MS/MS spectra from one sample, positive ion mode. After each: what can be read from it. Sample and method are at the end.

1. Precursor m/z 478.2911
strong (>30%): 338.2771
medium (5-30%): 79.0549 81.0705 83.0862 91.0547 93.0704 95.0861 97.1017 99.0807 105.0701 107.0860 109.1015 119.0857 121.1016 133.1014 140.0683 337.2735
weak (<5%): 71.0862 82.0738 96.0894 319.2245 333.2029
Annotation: Best ion formula, uncertain: C23H45NO7P+. A better scan would help confirm this. Retention time: 11.9 min.

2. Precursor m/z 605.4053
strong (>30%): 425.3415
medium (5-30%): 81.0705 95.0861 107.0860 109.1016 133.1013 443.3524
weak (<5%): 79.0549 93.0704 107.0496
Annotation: Best ion formula, uncertain: C35H57O8+. Retention time: 12.0 min.
Assigned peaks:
79.0549 C6H7+
81.0705 C6H9+
93.0704 C7H9+
95.0861 C7H11+
107.0496 C7H7O+
107.0860 C8H11+
109.1016 C8H13+
133.1013 C10H13+
425.3415 C29H45O2+ (loss of C6H12O6)
443.3524 C29H47O3+ (loss of C6H10O5)

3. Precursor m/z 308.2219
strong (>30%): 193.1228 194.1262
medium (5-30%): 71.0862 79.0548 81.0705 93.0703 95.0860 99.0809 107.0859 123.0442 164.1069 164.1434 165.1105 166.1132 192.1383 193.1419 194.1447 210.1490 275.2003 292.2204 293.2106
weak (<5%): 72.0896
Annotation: Ion formula C18H30NO3+; adduct and structure open. Much of the strong signal is not assigned to this ion. Retention time: 12.0 min.

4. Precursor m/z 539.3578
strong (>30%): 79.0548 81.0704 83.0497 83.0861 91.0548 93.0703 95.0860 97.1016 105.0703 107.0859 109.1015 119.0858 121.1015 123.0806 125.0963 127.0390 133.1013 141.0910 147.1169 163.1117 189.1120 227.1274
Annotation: Candidate ion formulas, none certain: C30H51O8+ (95% of fragment height). If C30H51O8+: fragment formulas: 227.1274 C12H19O4+, 189.1120 C9H17O4+, 163.1117 C11H15O+, 147.1169 C11H15+, 141.0910 C8H13O2+, 133.1013 C10H13+, 127.0390 C6H7O3+, 125.0963 C8H13O+, 123.0806 C8H11O+, 121.1015 C9H13+, 119.0858 C9H11+, 109.1015 C8H13+, 107.0859 C8H11+, 105.0703 C8H9+, 97.1016 C7H13+, 95.0860 C7H11+, 93.0703 C7H9+, 91.0548 C7H7+, 83.0861 C6H11+, 83.0497 C5H7O+, 81.0704 C6H9+, 79.0548 C6H7+. Retention time: 12.1 min.

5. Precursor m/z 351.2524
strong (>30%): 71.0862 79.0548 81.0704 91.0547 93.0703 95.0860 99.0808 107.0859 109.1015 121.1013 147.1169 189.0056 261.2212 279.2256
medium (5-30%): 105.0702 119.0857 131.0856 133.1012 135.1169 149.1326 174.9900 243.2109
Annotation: A weak lead: FA 18:3 ester of lactic acid, C21H34O4, [M+H]+. Retention time: 12.1 min.
Assigned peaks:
71.0862 C5H11+
79.0548 C6H7+
81.0704 C6H9+
91.0547 C7H7+
93.0703 C7H9+
95.0860 C7H11+
99.0808 C6H11O+
105.0702 C8H9+
107.0859 C8H11+
109.1015 C8H13+
119.0857 C9H11+
121.1013 C9H13+
131.0856 C10H11+
133.1012 C10H13+
135.1169 C10H15+
147.1169 C11H15+
149.1326 C11H17+
243.2109 C18H27+ (loss of C3H8O4)
261.2212 C18H29O+ (loss of C3H6O3)

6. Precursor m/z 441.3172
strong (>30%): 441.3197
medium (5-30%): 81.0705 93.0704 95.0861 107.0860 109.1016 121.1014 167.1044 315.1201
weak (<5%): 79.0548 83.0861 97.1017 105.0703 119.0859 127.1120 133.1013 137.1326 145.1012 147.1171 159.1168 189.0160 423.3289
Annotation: Fragments with one fitting formula: 159.1168 C12H15+, 147.1171 C11H15+, 145.1012 C11H13+, 137.1326 C10H17+, 133.1013 C10H13+, 127.1120 C8H15O+, 121.1014 C9H13+, 119.0859 C9H11+, 109.1016 C8H13+, 107.0860 C8H11+, 105.0703 C8H9+, 97.1017 C7H13+, 95.0861 C7H11+, 93.0704 C7H9+, 83.0861 C6H11+, 81.0705 C6H9+, 79.0548 C6H7+. Retention time: 12.1 min.

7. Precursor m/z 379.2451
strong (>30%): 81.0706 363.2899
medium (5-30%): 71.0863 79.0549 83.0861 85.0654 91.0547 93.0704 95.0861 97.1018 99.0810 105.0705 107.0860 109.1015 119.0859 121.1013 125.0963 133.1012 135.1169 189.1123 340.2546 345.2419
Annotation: Fragments with one fitting formula: 135.1169 C10H15+, 133.1012 C10H13+, 125.0963 C8H13O+, 121.1013 C9H13+, 119.0859 C9H11+, 109.1015 C8H13+, 107.0860 C8H11+, 105.0705 C8H9+, 99.0810 C6H11O+, 97.1018 C7H13+, 95.0861 C7H11+, 93.0704 C7H9+, 91.0547 C7H7+, 85.0654 C5H9O+, 83.0861 C6H11+. Retention time: 11.9 min.

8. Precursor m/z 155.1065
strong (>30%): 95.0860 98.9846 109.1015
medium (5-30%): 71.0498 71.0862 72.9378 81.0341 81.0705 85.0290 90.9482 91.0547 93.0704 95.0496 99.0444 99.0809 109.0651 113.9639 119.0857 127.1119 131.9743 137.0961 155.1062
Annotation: Ion C9H15O2+, likely [M+H]+ of C9H14O2; structure open. Retention time: 12.2 min.
Assigned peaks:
71.0498 C4H7O+ (loss of C5H8O)
71.0862 C5H11+ (loss of C4H4O2)
81.0341 C5H5O+ (loss of C4H10O)
81.0705 C6H9+ (loss of C3H6O2)
85.0290 C4H5O2+ (loss of C5H10)
91.0547 C7H7+ (loss of C2H8O2)
93.0704 C7H9+ (loss of C2H6O2)
95.0496 C6H7O+ (loss of C3H8O)
95.0860 C7H11+ (loss of C2H4O2)
99.0444 C5H7O2+ (loss of C4H8)
99.0809 C6H11O+ (loss of C3H4O)
109.0651 C7H9O+ (loss of C2H6O)
109.1015 C8H13+ (loss of CH2O2)
119.0857 C9H11+ (loss of 2 H2O)
127.1119 C8H15O+ (loss of CO)
137.0961 C9H13O+ (loss of H2O)
155.1062 C9H15O2+ precursor

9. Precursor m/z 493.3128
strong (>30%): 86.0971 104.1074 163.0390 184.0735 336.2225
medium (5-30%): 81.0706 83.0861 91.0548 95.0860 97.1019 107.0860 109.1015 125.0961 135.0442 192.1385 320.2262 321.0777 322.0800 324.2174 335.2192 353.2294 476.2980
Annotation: Fragments with one fitting formula: 125.0961 C8H13O+, 109.1015 C8H13+, 107.0860 C8H11+, 104.1074 C5H14NO+, 97.1019 C7H13+, 95.0860 C7H11+, 91.0548 C7H7+, 83.0861 C6H11+. Commonly read as 104.1074 (choline), though other structures fit. Retention time: 12.0 min.

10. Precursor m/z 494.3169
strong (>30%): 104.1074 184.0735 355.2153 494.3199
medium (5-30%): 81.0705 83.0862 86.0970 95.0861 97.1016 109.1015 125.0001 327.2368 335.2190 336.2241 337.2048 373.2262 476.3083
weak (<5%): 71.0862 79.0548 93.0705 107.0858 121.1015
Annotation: Mass differences fit H2O to 476.3083. Fragments with one fitting formula: 121.1015 C9H13+, 109.1015 C8H13+, 107.0858 C8H11+, 104.1074 C5H14NO+, 97.1016 C7H13+, 95.0861 C7H11+, 93.0705 C7H9+, 86.0970 C5H12N+, 83.0862 C6H11+, 81.0705 C6H9+, 79.0548 C6H7+. Commonly read as 104.1074 (choline), though other structures fit. Retention time: 11.9 min.

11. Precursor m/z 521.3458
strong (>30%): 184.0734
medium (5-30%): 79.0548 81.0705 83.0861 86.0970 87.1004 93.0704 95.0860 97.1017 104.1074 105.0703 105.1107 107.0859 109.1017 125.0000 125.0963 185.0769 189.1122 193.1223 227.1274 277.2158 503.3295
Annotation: Fragments with one fitting formula: 125.0963 C8H13O+, 109.1017 C8H13+, 107.0859 C8H11+, 105.0703 C8H9+, 104.1074 C5H14NO+, 97.1017 C7H13+, 95.0860 C7H11+, 93.0704 C7H9+, 86.0970 C5H12N+, 83.0861 C6H11+, 81.0705 C6H9+, 79.0548 C6H7+. Commonly read as 104.1074 (choline), though other structures fit. Retention time: 12.2 min.

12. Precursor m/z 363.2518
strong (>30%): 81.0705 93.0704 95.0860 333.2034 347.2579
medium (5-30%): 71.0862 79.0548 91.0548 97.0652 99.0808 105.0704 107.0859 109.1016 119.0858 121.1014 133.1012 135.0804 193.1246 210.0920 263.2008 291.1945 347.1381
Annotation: Fragments with one fitting formula: 135.0804 C9H11O+, 133.1012 C10H13+, 121.1014 C9H13+, 119.0858 C9H11+, 109.1016 C8H13+, 107.0859 C8H11+, 105.0704 C8H9+, 99.0808 C6H11O+, 97.0652 C6H9O+, 95.0860 C7H11+, 93.0704 C7H9+, 91.0548 C7H7+, 81.0705 C6H9+, 79.0548 C6H7+. Commonly read as 91.0548 (benzyl or tropylium), though other structures fit. Candidate ion formulas, none certain: C22H35O4+ (77% of fragment height). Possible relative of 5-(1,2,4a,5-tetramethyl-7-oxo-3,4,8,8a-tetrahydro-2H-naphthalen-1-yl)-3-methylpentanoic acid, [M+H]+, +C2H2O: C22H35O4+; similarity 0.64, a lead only. Retention time: 12.1 min.

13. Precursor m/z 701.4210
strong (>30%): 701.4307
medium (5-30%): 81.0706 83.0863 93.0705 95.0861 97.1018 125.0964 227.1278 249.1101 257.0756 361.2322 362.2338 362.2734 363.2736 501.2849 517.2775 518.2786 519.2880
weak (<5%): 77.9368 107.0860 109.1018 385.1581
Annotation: Fragments with one fitting formula: 125.0964 C8H13O+, 109.1018 C8H13+, 107.0860 C8H11+, 97.1018 C7H13+, 95.0861 C7H11+, 93.0705 C7H9+. Retention time: 11.9 min.

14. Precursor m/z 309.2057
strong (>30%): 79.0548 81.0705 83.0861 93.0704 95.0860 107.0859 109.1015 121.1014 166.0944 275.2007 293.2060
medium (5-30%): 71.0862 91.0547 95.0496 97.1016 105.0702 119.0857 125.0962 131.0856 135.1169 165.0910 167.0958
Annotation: Ion formula C18H29O4+; adduct and structure open. Retention time: 12.1 min.
Assigned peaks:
71.0862 C5H11+
79.0548 C6H7+
81.0705 C6H9+
83.0861 C6H11+
91.0547 C7H7+
93.0704 C7H9+
95.0496 C6H7O+
95.0860 C7H11+
97.1016 C7H13+
105.0702 C8H9+
107.0859 C8H11+
109.1015 C8H13+
119.0857 C9H11+ (loss of C9H18O4)
121.1014 C9H13+ (loss of C9H16O4)
125.0962 C8H13O+ (loss of C10H16O3)
131.0856 C10H11+ (loss of C8H18O4)
135.1169 C10H15+ (loss of C8H14O4)
165.0910 C10H13O2+ (loss of C8H16O2)

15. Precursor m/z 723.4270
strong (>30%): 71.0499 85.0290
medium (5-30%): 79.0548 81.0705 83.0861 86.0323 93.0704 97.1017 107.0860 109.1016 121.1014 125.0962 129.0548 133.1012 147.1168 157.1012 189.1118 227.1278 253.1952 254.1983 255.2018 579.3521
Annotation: Fragments with one fitting formula: 157.1012 C12H13+, 147.1168 C11H15+, 133.1012 C10H13+, 129.0548 C6H9O3+, 125.0962 C8H13O+, 121.1014 C9H13+, 109.1016 C8H13+, 107.0860 C8H11+, 97.1017 C7H13+, 93.0704 C7H9+, 85.0290 C4H5O2+, 83.0861 C6H11+, 81.0705 C6H9+, 79.0548 C6H7+. Retention time: 11.9 min.

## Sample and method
Instrument: Q Exactive
This injection: medium: OBA agar; run type: medium control; extract: ethyl acetate
Dataset: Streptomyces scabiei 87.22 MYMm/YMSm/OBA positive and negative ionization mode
